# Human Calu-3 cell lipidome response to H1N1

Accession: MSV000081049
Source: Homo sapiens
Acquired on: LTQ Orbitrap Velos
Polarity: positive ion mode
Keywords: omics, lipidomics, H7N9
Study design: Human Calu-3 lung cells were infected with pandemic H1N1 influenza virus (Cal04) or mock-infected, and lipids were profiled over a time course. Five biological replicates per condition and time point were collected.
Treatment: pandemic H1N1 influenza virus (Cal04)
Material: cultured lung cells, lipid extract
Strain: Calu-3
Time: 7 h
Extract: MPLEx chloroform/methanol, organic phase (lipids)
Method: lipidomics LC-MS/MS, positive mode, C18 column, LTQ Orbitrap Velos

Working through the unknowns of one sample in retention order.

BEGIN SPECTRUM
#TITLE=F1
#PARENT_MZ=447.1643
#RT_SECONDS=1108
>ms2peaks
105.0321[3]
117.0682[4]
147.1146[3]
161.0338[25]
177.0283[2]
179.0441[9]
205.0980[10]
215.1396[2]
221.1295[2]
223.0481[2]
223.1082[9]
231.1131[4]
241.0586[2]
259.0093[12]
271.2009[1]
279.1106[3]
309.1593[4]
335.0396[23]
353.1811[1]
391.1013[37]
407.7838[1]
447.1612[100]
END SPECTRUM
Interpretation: Precursor loses C4H8 to 391.1013. Formula candidates: C22H24N4NaO5+ 0.09. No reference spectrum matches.

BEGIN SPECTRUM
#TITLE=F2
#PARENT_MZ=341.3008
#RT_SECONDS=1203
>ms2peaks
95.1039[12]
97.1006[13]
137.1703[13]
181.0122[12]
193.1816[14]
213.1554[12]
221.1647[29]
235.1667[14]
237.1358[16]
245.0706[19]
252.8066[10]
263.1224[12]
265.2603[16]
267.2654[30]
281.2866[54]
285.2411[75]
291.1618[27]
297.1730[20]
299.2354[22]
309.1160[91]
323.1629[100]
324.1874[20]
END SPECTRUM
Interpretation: Low-mass fragments fit 97.1006 C7H13+. Formula: undetermined. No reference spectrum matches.

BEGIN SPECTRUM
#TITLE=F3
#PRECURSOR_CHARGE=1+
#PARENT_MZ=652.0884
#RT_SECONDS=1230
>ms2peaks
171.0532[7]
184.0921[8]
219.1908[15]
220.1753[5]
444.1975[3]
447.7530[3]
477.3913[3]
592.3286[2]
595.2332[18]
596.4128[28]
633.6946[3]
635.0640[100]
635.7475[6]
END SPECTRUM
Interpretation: Precursor loses NH3 to 635.0640. Formula candidates: C20H25F3N3O16S+ 0.21. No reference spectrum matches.

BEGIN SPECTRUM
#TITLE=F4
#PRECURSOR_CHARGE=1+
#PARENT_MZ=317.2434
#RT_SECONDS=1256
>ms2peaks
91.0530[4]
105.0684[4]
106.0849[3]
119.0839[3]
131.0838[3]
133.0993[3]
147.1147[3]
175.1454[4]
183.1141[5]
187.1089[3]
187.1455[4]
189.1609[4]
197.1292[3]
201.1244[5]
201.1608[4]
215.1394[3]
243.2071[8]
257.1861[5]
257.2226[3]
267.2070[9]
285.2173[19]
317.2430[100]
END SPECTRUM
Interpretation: Precursor loses CH4O to 285.2173, C2H4O2 to 257.2226. Formula candidates: C16H33N2O4+ 0.29. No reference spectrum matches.

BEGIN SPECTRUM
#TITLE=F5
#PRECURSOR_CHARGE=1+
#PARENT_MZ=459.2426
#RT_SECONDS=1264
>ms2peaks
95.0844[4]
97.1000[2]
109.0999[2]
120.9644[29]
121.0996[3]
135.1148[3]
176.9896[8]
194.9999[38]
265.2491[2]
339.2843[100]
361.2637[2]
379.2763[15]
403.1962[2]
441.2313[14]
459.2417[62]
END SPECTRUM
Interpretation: Precursor loses H2O to 441.2313, HPO3 to 379.2763. Formula: undetermined. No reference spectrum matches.

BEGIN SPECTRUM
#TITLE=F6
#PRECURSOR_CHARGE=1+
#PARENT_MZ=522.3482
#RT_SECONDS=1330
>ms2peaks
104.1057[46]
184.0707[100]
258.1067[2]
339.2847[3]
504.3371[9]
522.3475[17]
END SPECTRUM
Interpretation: Formula: undetermined. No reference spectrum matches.

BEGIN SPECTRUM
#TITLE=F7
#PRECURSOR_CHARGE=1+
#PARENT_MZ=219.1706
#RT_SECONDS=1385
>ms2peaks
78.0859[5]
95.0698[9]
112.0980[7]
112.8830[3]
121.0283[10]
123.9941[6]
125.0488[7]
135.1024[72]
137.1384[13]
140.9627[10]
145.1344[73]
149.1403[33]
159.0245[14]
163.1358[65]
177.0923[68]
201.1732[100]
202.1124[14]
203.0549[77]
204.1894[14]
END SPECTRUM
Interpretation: Low-mass fragments fit 149.1403 C5H17N4O+, 145.1344 C7H17N2O+, 135.1024 C6H15O3+. Formula: undetermined. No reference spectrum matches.

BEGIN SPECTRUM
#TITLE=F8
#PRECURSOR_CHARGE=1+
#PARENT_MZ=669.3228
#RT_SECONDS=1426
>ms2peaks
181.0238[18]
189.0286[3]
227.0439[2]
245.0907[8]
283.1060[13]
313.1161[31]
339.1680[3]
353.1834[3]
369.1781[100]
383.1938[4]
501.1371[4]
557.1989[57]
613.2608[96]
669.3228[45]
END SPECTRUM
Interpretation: Precursor loses C4H8 to 613.2608. Formula candidates: C28H55NaO14P+ 0.09; C32H49N2O13+ 0.08. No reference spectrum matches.

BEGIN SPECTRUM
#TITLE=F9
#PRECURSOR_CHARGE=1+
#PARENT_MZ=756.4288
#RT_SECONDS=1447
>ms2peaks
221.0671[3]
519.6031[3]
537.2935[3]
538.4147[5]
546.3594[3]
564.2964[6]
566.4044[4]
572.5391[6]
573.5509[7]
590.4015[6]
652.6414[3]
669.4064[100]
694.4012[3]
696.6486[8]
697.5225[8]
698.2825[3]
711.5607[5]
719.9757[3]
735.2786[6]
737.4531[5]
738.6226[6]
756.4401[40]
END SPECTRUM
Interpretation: Formula candidates: C35H67NO14P+ 0.23; C42H62NO11+ 0.09. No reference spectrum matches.

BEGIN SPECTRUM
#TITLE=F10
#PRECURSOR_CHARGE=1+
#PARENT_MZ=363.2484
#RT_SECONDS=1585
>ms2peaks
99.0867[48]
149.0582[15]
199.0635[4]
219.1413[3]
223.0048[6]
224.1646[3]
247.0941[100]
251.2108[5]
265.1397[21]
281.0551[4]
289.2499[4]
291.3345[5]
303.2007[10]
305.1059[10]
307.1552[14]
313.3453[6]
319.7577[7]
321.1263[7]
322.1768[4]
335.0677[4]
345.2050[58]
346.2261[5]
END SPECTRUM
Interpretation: Tentative composition C20H36NaO4+. A better scan would help confirm this. Some main peaks are unassigned, so the spectrum may be mixed.

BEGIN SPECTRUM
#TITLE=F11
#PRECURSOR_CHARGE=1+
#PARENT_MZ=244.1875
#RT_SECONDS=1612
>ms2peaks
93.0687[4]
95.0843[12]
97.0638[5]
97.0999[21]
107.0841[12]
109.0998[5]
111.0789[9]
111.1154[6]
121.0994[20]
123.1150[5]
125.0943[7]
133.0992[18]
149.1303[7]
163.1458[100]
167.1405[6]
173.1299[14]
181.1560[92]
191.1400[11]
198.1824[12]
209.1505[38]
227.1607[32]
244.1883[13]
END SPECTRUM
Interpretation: Precursor loses NH3 to 227.1607, H2O + NH3 to 209.1505, CH2O2 to 198.1824. Formula: undetermined. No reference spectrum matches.

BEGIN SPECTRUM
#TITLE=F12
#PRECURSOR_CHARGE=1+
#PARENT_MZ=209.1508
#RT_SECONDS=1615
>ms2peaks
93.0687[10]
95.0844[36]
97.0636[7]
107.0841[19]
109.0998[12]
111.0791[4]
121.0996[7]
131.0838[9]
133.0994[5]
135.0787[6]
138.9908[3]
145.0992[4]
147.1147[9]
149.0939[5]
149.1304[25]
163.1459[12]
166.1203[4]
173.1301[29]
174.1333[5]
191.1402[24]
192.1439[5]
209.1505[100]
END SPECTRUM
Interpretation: Precursor loses H2O to 191.1402, 2 H2O to 173.1301, CH2O2 to 163.1459, C2H4O2 to 149.1304. Formula: undetermined. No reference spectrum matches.

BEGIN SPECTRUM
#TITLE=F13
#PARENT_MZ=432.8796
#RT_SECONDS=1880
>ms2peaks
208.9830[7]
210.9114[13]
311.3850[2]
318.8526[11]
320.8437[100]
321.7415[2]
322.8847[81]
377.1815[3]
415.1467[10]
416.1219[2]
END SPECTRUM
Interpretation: Reads as inorganic or metal-containing ion. A better scan would help confirm this. (p = 0.75)

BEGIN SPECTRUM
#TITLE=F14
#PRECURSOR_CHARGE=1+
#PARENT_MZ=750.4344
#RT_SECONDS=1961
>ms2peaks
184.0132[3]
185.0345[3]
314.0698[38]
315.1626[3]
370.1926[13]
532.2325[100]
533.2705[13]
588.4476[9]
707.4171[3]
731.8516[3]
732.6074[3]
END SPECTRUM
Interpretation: Formula candidates: C38H66NNaO10P+ 0.19. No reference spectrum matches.

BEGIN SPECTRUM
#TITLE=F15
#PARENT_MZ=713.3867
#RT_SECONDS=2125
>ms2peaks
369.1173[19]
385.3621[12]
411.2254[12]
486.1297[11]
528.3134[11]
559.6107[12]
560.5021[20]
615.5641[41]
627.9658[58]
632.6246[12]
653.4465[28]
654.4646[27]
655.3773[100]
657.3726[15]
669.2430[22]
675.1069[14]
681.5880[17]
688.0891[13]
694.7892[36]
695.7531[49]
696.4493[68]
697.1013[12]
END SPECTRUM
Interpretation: Tentative composition C38H58NaO11+. Some main peaks are unassigned, so the spectrum may be mixed.
